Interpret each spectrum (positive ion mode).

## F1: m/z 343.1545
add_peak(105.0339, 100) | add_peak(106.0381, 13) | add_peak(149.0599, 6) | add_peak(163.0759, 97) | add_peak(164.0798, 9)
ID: Tentatively Di(propylene glycol) dibenzoate, CC(COCC(C)OC(=O)c1ccccc1)OC(=O)c1ccccc1 (C20H22O5, [M+H]+). Class: Benzene and substituted derivatives. Eluted at 0.1 min.
Ranked candidates for C20H22O5 [M+H]+: Di(propylene glycol) dibenzoate, CC(COCC(C)OC(=O)c1ccccc1)OC(=O)c1ccccc1 0.61; 2-(2-benzoyloxypropoxy)propyl benzoate, CC(COC(=O)c1ccccc1)OCC(C)OC(=O)c1ccccc1 0.11; 3-(3-benzoyloxypropoxy)propyl benzoate, O=C(OCCCOCCCOC(=O)c1ccccc1)c1ccccc1 0.10; 2-(1-benzoyloxypropan-2-yloxy)propyl benzoate, CC(COC(=O)c1ccccc1)OC(C)COC(=O)c1ccccc1 0.09; not listed 0.09
Peak formulas, by exact mass: 163.0759 = C10H11O2+; 149.0599 = C9H9O2+; 105.0339 = C7H5O+

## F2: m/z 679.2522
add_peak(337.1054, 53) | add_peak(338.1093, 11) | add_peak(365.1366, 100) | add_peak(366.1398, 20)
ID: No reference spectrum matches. Candidate ion formulas, none certain: C40H39O10+ 0.15. Eluted at 0.1 min.

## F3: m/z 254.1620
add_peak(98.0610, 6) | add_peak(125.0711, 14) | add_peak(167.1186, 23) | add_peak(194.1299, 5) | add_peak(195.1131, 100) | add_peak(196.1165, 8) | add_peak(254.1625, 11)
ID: [M+H]+ of C11H19N5O2; a weak lead is Verpacamide A, NC(N)=NCCCC1NC(=O)C2CCCN2C1=O or something close to it. Class: Carboxylic acids and derivatives. Eluted at 0.4 min.
Ranked candidates for C11H19N5O2 [M+H]+: Verpacamide A, NC(N)=NCCCC1NC(=O)C2CCCN2C1=O 0.59; not listed 0.41
Peak formulas, by exact mass: 254.1625 = C11H20N5O2+ precursor; 195.1131 = C10H15N2O2+; 194.1299 = C10H16N3O+; 167.1186 = C9H15N2O+; 125.0711 = C6H9N2O+; 98.0610 = C5H8NO+

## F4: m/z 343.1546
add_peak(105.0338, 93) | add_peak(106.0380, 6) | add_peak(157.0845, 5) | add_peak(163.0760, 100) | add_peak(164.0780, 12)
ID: Tentatively Di(propylene glycol) dibenzoate, CC(COCC(C)OC(=O)c1ccccc1)OC(=O)c1ccccc1 (C20H22O5, [M+H]+). Class: Benzene and substituted derivatives. Eluted at 0.7 min.
Ranked candidates for C20H22O5 [M+H]+: Di(propylene glycol) dibenzoate, CC(COCC(C)OC(=O)c1ccccc1)OC(=O)c1ccccc1 0.61; 2-(2-benzoyloxypropoxy)propyl benzoate, CC(COC(=O)c1ccccc1)OCC(C)OC(=O)c1ccccc1 0.11; 3-(3-benzoyloxypropoxy)propyl benzoate, O=C(OCCCOCCCOC(=O)c1ccccc1)c1ccccc1 0.10; 2-(1-benzoyloxypropan-2-yloxy)propyl benzoate, CC(COC(=O)c1ccccc1)OC(C)COC(=O)c1ccccc1 0.09; not listed 0.09
Peak formulas, by exact mass: 163.0760 = C10H11O2+; 157.0845 = C8H13O3+; 105.0338 = C7H5O+

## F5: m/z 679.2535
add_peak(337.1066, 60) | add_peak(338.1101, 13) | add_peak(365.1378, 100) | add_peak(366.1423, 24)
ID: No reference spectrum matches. Candidate ion formulas, none certain: C40H39O10+ 0.17. Eluted at 0.7 min.

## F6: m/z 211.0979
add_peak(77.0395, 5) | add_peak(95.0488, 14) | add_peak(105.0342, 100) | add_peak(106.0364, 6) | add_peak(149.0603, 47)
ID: [M+H]+ of C11H14O4, probably 2-(2-Hydroxyethoxy)ethyl benzoate, O=C(OCCOCCO)c1ccccc1. Class: Benzene and substituted derivatives. Eluted at 1.2 min.
Ranked candidates for C11H14O4 [M+H]+: 2-(2-Hydroxyethoxy)ethyl benzoate, O=C(OCCOCCO)c1ccccc1 0.75; not listed 0.25
Peak formulas, by exact mass: 149.0603 = C9H9O2+; 105.0342 = C7H5O+ benzoyl; 95.0488 = C6H7O+; 77.0395 = C6H5+ phenyl

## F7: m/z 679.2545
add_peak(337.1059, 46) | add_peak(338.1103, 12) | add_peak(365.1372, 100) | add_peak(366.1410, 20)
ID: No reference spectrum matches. Candidate ion formulas, none certain: C40H39O10+ 0.16. Eluted at 1.3 min.

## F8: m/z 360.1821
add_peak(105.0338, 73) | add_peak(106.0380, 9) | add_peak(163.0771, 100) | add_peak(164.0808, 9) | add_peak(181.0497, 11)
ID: Tentatively Di(propylene glycol) dibenzoate, CC(COCC(C)OC(=O)c1ccccc1)OC(=O)c1ccccc1 (C20H22O5, [M+NH4]+). Class: Benzene and substituted derivatives. Eluted at 1.7 min.
Ranked candidates for C20H22O5 [M+NH4]+: Di(propylene glycol) dibenzoate, CC(COCC(C)OC(=O)c1ccccc1)OC(=O)c1ccccc1 0.63; 2-(2-benzoyloxypropoxy)propyl benzoate, CC(COC(=O)c1ccccc1)OCC(C)OC(=O)c1ccccc1 0.14; 2-(1-benzoyloxypropan-2-yloxy)propyl benzoate, CC(COC(=O)c1ccccc1)OC(C)COC(=O)c1ccccc1 0.06; 3-(3-benzoyloxypropoxy)propyl benzoate, O=C(OCCCOCCCOC(=O)c1ccccc1)c1ccccc1 0.04; not listed 0.13
Peak formulas, by exact mass: 181.0497 = C9H9O4+; 163.0771 = C10H11O2+; 105.0338 = C7H5O+

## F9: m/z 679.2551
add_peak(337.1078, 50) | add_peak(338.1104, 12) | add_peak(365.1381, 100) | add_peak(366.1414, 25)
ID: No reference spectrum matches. Candidate ion formulas, none certain: C40H39O10+ 0.17. Eluted at 1.8 min.

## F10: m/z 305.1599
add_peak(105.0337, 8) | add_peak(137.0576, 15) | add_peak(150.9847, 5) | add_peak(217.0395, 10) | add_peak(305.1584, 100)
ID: Tentatively Hexaethylene glycol, OCCOCCOCCOCCOCCOCCO (C12H26O7, [M+Na]+). This ion alone may not settle the call. Eluted at 1.9 min.
Peak formulas, by exact mass: 305.1584 = C12H26NaO7+ precursor; 150.9847 = CH4NaO7+; 105.0337 = C7H5O+

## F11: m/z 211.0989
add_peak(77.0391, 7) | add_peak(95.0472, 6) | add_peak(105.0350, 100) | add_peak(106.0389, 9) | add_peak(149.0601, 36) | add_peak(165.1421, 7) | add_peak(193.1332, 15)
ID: [M+H]+ of C11H14O4, probably 2-(2-Hydroxyethoxy)ethyl benzoate, O=C(OCCOCCO)c1ccccc1. Class: Benzene and substituted derivatives. Eluted at 2.1 min.
Ranked candidates for C11H14O4 [M+H]+: 2-(2-Hydroxyethoxy)ethyl benzoate, O=C(OCCOCCO)c1ccccc1 0.73; not listed 0.27
Peak formulas, by exact mass: 149.0601 = C9H9O2+; 105.0350 = C7H5O+ benzoyl; 77.0391 = C6H5+ phenyl

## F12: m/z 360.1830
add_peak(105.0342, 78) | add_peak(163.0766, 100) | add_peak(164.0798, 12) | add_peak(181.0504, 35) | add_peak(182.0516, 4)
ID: Tentatively Di(propylene glycol) dibenzoate, CC(COCC(C)OC(=O)c1ccccc1)OC(=O)c1ccccc1 (C20H22O5, [M+NH4]+). Class: Benzene and substituted derivatives. Eluted at 2.3 min.
Ranked candidates for C20H22O5 [M+NH4]+: Di(propylene glycol) dibenzoate, CC(COCC(C)OC(=O)c1ccccc1)OC(=O)c1ccccc1 0.62; 2-(2-benzoyloxypropoxy)propyl benzoate, CC(COC(=O)c1ccccc1)OCC(C)OC(=O)c1ccccc1 0.14; 2-(1-benzoyloxypropan-2-yloxy)propyl benzoate, CC(COC(=O)c1ccccc1)OC(C)COC(=O)c1ccccc1 0.06; 3-(3-benzoyloxypropoxy)propyl benzoate, O=C(OCCCOCCCOC(=O)c1ccccc1)c1ccccc1 0.04; not listed 0.14
Peak formulas, by exact mass: 181.0504 = C9H9O4+; 163.0766 = C10H11O2+; 105.0342 = C7H5O+

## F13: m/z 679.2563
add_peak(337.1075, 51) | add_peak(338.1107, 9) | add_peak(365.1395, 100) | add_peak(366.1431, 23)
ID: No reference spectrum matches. Candidate ion formulas, none certain: C33H43O15+ 0.15. Eluted at 2.4 min.

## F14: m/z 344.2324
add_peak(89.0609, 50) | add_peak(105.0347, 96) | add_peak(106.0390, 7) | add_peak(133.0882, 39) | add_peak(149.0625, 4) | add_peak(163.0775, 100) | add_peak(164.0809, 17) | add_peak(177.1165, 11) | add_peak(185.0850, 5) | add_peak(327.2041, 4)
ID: Best ion formula, uncertain: C14H34NO8+. Eluted at 2.6 min.
Peak formulas, by exact mass: 327.2041 = C14H31O8+; 163.0775 = C10H11O2+; 105.0347 = C7H5O+; 89.0609 = C4H9O2+

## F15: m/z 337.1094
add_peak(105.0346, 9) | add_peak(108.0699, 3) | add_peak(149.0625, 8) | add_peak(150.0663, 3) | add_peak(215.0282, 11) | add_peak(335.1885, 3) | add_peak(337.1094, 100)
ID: Best ion formula, uncertain: C18H18NaO5+. This scan alone may not settle the call. Eluted at 2.7 min.

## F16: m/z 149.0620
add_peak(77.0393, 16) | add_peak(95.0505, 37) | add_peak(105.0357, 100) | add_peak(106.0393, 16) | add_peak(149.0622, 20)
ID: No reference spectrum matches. Candidate ion formulas, none certain: C6H13O2S+ 0.24. Eluted at 2.7 min.

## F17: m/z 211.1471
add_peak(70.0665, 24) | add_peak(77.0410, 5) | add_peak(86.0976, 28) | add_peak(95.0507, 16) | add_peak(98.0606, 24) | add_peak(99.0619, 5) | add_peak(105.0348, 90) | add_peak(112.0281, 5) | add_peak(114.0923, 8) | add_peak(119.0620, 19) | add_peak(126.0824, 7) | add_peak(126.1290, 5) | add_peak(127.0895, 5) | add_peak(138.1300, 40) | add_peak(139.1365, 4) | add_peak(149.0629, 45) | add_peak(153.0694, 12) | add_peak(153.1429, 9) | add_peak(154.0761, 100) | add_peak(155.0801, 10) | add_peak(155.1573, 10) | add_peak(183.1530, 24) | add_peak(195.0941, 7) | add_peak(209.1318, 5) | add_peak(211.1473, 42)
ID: Best ion formula, uncertain: C11H19N2O2+. This scan alone may not settle the call. Eluted at 2.8 min.

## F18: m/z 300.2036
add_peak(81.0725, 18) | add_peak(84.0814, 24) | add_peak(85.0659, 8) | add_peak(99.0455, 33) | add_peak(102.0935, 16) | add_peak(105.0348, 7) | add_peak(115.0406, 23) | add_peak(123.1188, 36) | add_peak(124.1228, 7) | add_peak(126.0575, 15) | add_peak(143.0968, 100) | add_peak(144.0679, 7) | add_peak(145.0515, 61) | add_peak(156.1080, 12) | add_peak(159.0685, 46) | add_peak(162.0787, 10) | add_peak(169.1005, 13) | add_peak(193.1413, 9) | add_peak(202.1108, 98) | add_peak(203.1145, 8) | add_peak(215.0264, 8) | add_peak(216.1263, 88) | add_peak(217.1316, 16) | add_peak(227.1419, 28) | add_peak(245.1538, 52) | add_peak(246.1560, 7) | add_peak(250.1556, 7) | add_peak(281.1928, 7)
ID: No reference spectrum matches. No formula scored well. By mass alone: 123.1188 C9H15+, 84.0814 C5H10N+. Commonly read as 84.0814 (lysine or pipecolate immonium), though other structures fit. Eluted at 2.9 min.

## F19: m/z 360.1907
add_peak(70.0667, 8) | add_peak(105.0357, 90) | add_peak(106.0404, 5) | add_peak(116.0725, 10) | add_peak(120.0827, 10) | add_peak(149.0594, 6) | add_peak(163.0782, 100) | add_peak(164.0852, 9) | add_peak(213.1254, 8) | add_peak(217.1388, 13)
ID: Best ion formula, uncertain: C19H26N3O4+. This ion alone may not settle the call. Some main peaks are unassigned, so the spectrum may be mixed. Eluted at 2.9 min.

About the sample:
Sample origin: Homo sapiens
Acquired on: maXis
Preparation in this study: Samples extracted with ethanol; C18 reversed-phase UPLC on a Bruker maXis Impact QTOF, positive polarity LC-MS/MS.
Method: C18 RP-UPLC maXis Impact positive mode
Material: oral cavity swab
Clinical group: healthy late preterm infant
